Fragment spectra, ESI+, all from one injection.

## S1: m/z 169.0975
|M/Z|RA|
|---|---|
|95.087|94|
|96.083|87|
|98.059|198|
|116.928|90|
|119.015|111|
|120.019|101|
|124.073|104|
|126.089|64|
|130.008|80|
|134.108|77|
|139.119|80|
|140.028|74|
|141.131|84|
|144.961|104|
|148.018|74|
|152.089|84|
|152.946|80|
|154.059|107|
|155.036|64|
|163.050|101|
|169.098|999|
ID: Tentative composition C8H13N2O2+. Eluted at 0.6 min.

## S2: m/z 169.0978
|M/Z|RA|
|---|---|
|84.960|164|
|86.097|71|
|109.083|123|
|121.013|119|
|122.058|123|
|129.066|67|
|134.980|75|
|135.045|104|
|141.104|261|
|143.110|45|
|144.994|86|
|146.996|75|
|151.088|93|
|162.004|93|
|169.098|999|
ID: Tentative composition C8H13N2O2+. May be an in-source fragment. Eluted at 2.6 min.

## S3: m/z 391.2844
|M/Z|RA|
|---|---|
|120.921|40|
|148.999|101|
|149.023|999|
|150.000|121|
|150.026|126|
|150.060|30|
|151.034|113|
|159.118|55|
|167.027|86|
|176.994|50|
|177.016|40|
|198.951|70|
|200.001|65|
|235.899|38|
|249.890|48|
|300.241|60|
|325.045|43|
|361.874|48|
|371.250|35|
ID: Tentative composition C24H39O4+. Eluted at 7.8 min.
Peaks:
149.023 C8H5O3+
159.118 C12H15+

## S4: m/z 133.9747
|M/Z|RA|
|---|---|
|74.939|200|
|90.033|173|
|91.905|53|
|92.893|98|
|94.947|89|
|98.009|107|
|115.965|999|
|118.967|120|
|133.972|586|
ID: Reads as inorganic or metal-containing ion. Eluted at 12.0 min.

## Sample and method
Mass spectrometer: maXis 4G
Run type: blank
Study: AMG Bloom Attack
